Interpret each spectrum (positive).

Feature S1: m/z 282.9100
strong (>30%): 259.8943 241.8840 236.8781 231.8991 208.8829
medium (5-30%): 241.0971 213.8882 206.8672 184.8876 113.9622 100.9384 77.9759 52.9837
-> Reads as inorganic or metal-containing ion. Confidence 0.80. tR 8.8 min.

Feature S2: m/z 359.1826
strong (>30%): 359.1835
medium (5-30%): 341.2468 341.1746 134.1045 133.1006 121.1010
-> Best ion formula, uncertain: C19H28NaO5+. A better scan would help confirm this. tR 4.9 min.

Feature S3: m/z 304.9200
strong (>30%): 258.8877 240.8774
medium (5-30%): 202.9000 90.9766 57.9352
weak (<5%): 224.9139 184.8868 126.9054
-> Reads as inorganic or metal-containing ion. Confidence 0.80. tR 11.9 min.

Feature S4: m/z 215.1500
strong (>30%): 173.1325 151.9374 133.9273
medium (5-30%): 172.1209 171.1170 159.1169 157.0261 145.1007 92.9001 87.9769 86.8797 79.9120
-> Reads as inorganic or metal-containing ion. A better scan would help confirm this. Confidence 0.78. tR 6.4 min.

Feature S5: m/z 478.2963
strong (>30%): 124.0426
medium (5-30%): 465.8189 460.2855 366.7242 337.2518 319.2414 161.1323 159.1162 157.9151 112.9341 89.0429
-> Mass differences fit H2O to 460.2855. Small ions: 161.1323 C12H17+, 159.1162 C12H15+. tR 4.2 min.

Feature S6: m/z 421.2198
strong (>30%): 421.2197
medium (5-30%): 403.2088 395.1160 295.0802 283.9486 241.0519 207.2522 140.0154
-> Best ion formula, uncertain: C21H34NaO7+. tR 2.9 min.

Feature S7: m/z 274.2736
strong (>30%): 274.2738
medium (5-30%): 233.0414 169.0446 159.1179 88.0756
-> The ion is C16H36NO2+. tR 6.7 min.

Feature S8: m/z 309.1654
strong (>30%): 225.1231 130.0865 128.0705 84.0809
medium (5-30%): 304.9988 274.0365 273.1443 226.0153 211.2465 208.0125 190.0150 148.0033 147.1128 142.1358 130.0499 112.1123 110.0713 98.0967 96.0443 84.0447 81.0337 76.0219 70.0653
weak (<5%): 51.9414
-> Tentatively fructosyl-lysine, NC(CCCCNCC(=O)C(O)C(O)C(O)CO)C(=O)O (C12H24N2O7, [M+H]+). Class: Carboxylic acids and derivatives. Confidence 0.66. tR 0.3 min.
Structure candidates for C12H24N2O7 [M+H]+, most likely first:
fructosyl-lysine, NC(CCCCNCC(=O)C(O)C(O)C(O)CO)C(=O)O, p=66%
not listed, p=34%
Fragment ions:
273.1443 C12H21N2O5+
225.1231 C11H17N2O3+
147.1128 C6H15N2O2+
130.0865 C6H12NO2+
130.0499 C5H8NO3+
128.0705 C6H10NO2+
112.1123 C7H14N+
98.0967 C6H12N+
96.0443 C5H6NO+
84.0809 C5H10N+
84.0447 C4H6NO+
81.0337 C5H5O+
70.0653 C4H8N+

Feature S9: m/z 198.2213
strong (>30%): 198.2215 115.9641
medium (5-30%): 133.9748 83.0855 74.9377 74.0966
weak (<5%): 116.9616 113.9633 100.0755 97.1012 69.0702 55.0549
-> C13H28N+; most likely C13H27N as [M+H]+. No structure assigned. Much of the strong signal is not assigned to this ion. tR 8.1 min.

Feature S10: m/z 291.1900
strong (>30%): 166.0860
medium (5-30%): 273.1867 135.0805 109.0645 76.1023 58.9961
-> No annotation. tR 3.1 min.

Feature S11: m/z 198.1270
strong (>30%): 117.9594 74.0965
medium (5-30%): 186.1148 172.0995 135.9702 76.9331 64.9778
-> The ion is C14H16N+. A better scan would help confirm this. Much of the strong signal is not assigned to this ion. tR 7.5 min.

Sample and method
Sample origin: Rattus norvegicus
Acquired on: Q Exactive
Setting: site MI
Material: cecum
Extract: 50% MeOH
Method: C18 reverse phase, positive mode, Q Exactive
Title: CMI - SEED - Cecum Metabolomics
